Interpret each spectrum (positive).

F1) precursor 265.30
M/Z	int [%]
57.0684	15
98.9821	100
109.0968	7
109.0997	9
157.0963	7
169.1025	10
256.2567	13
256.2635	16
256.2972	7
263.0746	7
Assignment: No confident match or formula. RT 15.5 min.

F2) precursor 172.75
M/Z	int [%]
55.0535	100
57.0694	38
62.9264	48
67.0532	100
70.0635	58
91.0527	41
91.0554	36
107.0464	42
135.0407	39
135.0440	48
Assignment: Unassigned. RT 15.6 min.

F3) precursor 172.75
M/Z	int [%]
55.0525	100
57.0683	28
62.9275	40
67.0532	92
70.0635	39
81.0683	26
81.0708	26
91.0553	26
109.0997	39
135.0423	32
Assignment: Unassigned. RT 15.6 min.

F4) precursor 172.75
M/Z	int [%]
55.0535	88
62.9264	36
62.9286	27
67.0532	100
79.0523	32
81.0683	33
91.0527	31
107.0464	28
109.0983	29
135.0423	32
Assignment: Not annotated. RT 15.5 min.

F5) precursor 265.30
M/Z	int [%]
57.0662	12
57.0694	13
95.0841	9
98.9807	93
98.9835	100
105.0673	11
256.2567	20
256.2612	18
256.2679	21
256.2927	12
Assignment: Not annotated. RT 15.6 min.

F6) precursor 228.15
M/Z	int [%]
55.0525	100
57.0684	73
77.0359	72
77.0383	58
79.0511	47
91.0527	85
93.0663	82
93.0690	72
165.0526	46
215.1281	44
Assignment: By mass alone: 77.0383 C6H5+. RT 15.6 min.

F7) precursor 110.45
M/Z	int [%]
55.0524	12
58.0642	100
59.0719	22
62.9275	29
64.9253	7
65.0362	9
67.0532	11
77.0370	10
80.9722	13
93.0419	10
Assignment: No confident match or formula. RT 15.6 min.

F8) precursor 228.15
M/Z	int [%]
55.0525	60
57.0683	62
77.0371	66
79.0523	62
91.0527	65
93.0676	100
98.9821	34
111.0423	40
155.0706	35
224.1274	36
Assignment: No annotation. RT 15.6 min.

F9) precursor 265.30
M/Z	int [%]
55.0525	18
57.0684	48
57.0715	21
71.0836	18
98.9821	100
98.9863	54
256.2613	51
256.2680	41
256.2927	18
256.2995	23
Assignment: No annotation. RT 15.6 min.

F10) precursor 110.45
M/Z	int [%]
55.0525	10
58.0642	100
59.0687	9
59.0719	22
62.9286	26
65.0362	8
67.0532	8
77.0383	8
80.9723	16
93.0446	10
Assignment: No annotation. RT 15.6 min.

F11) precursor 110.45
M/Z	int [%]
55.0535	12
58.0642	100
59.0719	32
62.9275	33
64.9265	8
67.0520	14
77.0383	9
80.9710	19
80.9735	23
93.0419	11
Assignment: Unassigned. RT 15.5 min.

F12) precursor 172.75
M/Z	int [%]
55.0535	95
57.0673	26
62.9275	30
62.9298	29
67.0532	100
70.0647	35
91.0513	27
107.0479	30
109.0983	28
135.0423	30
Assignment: Unknown. RT 15.6 min.

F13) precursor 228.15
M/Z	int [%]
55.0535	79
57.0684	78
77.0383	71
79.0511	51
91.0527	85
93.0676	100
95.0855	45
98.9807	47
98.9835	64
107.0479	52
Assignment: By mass alone: 95.0855 C7H11+, 77.0383 C6H5+. RT 15.5 min.

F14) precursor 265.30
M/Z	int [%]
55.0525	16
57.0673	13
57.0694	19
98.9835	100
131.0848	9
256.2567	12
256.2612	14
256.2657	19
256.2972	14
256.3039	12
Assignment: No annotation. RT 15.5 min.

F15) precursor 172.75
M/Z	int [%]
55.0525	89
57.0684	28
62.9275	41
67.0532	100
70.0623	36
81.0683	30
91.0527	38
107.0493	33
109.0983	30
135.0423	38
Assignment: Unassigned. RT 15.5 min.

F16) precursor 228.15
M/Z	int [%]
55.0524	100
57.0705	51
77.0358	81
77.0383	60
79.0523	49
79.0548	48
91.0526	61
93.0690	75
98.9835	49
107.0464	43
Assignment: By mass alone: 79.0548 C6H7+, 77.0383 C6H5+. RT 15.6 min.

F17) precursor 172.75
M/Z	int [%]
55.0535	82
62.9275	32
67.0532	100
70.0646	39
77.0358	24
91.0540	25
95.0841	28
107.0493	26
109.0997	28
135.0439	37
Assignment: No confident match or formula. RT 15.6 min.

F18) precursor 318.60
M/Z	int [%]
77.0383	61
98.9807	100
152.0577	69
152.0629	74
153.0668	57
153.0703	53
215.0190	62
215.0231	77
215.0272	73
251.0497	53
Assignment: By mass alone: 77.0383 C6H5+. RT 15.5 min.

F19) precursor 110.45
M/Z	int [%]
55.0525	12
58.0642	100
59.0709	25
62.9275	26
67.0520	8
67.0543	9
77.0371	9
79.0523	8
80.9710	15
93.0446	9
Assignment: Not annotated. RT 15.6 min.

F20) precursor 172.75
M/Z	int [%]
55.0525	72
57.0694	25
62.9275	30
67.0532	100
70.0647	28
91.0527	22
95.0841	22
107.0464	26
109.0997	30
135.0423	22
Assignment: Not annotated. RT 15.6 min.

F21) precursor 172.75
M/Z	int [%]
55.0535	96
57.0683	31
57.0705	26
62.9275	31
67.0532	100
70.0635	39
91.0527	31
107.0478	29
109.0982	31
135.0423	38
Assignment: Unassigned. RT 15.6 min.

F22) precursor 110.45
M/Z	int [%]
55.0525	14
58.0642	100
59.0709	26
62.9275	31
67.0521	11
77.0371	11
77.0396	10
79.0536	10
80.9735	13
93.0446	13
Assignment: No confident match or formula. RT 15.6 min.

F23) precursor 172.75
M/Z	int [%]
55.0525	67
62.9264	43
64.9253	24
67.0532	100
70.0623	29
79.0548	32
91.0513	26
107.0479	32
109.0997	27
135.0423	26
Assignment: Unassigned. RT 15.5 min.

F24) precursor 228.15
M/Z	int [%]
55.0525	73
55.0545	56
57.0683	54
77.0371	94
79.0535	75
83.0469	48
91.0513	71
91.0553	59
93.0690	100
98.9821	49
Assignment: By mass alone: 55.0545 C4H7+. RT 15.6 min.

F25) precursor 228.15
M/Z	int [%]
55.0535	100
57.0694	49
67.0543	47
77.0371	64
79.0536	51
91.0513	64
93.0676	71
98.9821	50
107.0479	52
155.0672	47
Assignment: By mass alone: 67.0543 C5H7+. RT 15.5 min.

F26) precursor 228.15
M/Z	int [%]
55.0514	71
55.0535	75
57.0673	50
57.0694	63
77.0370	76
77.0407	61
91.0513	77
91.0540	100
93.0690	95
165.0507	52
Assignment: By mass alone: 91.0540 C7H7+. RT 15.6 min.

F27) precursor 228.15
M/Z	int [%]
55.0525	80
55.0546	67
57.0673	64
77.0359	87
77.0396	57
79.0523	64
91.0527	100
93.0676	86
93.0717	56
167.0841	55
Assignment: By mass alone: 55.0546 C4H7+. RT 15.6 min.

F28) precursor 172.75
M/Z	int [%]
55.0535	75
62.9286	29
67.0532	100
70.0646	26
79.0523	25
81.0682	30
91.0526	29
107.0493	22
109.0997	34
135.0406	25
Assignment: Unknown. RT 15.6 min.

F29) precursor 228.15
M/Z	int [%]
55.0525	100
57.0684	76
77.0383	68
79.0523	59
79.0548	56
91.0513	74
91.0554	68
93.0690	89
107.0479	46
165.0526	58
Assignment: By mass alone: 77.0383 C6H5+. RT 15.6 min.

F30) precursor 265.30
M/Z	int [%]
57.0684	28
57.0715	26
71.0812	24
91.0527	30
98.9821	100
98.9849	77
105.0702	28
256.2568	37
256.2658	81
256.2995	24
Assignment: No confident match or formula. RT 15.6 min.

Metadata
Organism listed for the study: Water
Preparation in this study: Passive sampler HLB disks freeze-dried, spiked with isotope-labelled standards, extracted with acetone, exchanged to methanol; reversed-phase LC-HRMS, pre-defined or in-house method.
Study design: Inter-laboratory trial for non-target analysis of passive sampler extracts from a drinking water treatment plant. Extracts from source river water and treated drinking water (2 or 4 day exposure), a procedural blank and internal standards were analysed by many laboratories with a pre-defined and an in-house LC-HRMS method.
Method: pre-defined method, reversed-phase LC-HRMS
Material: drinking water passive sampler extract
